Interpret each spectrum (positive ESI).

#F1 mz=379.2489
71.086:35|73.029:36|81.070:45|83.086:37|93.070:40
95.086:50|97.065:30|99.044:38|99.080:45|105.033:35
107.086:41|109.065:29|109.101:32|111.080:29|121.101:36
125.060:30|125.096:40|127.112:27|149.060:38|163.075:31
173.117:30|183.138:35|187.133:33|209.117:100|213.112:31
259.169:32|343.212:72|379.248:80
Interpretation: Best ion formula, uncertain: C22H35O5+. (p = 0.59). RT = 210 s.
Annotated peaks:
  m/z 379.248 C22H35O5+ (precursor)
  m/z 259.169 C17H23O2+
  m/z 213.112 C11H17O4+
  m/z 209.117 C12H17O3+
  m/z 187.133 C10H19O3+
  m/z 183.138 C11H19O2+
  m/z 173.117 C9H17O3+
  m/z 163.075 C10H11O2+
  m/z 149.060 C9H9O2+
  m/z 127.112 C8H15O+
  m/z 125.096 C8H13O+
  m/z 125.060 C7H9O2+
  m/z 121.101 C9H13+
  m/z 111.080 C7H11O+
  m/z 109.101 C8H13+
  m/z 109.065 C7H9O+
  m/z 107.086 C8H11+
  m/z 105.033 C7H5O+
  m/z 99.080 C6H11O+
  m/z 99.044 C5H7O2+
  m/z 97.065 C6H9O+
  m/z 95.086 C7H11+
  m/z 93.070 C7H9+
  m/z 83.086 C6H11+
  m/z 81.070 C6H9+
  m/z 73.029 C3H5O2+
  m/z 71.086 C5H11+
Ranked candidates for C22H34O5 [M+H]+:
  1,9-dideoxyforskolin, C=CC1(C)CC(=O)C2C3(C)CCCC(C)(C)C3C(O)C(OC(C)=O)C2(C)O1 (19%)
  CC=C(C)C(O)C(C)C=CC=C(C)CCC(O)CC1=C(C)C(=O)C(C)(O)O1 (4%)
  CC(=O)OC1CCC(=CC=O)COC1(C)CCCC(C)C(=O)CC=C(C)C (3%)
  none of these (74%)

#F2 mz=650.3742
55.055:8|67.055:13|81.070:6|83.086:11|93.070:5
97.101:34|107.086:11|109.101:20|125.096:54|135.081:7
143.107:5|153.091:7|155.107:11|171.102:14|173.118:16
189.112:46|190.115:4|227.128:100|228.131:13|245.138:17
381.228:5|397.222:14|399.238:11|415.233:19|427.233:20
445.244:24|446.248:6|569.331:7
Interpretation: Best ion formula, uncertain: C31H56NO13+. RT = 210 s.
Annotated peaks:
  m/z 569.331 C30H49O10+ loss of CH7NO3
  m/z 445.244 C22H37O9+
  m/z 427.233 C22H35O8+
  m/z 415.233 C21H35O8+
  m/z 399.238 C21H35O7+
  m/z 397.222 C21H33O7+
  m/z 381.228 C21H33O6+
  m/z 245.138 C12H21O5+
  m/z 227.128 C12H19O4+
  m/z 189.112 C9H17O4+
  m/z 173.118 C9H17O3+
  m/z 171.102 C9H15O3+
  m/z 155.107 C9H15O2+
  m/z 153.091 C9H13O2+
  m/z 143.107 C8H15O2+
  m/z 135.081 C9H11O+
  m/z 125.096 C8H13O+
  m/z 109.101 C8H13+
  m/z 107.086 C8H11+
  m/z 97.101 C7H13+
  m/z 93.070 C7H9+
  m/z 83.086 C6H11+
  m/z 81.070 C6H9+
  m/z 67.055 C5H7+
  m/z 55.055 C4H7+

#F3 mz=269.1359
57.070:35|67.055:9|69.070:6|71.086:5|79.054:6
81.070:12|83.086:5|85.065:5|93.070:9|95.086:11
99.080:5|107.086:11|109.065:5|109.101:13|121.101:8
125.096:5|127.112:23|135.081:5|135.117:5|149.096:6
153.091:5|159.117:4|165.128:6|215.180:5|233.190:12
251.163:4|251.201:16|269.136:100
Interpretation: Best ion formula, uncertain: C12H22NaO5+. (p = 0.59). RT = 210 s.
Annotated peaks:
  m/z 269.136 C12H22NaO5+ (precursor)
  m/z 165.128 C11H17O+
  m/z 153.091 C9H13O2+
  m/z 149.096 C10H13O+
  m/z 135.117 C10H15+
  m/z 135.081 C9H11O+
  m/z 127.112 C8H15O+
  m/z 125.096 C8H13O+
  m/z 121.101 C9H13+
  m/z 109.101 C8H13+
  m/z 109.065 C7H9O+
  m/z 107.086 C8H11+
  m/z 99.080 C6H11O+
  m/z 95.086 C7H11+
  m/z 93.070 C7H9+
  m/z 85.065 C5H9O+
  m/z 83.086 C6H11+
  m/z 81.070 C6H9+
  m/z 79.054 C6H7+
  m/z 71.086 C5H11+
  m/z 69.070 C5H9+
  m/z 67.055 C5H7+
  m/z 57.070 C4H9+

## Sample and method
Organism or sample type: Homo sapiens
Acquired on: Q Exactive
Run details: time: day 5; material: oral cavity swab; method: C18 reverse phase, positive ESI, Q Exactive; extract: ethanol-water (9:1)
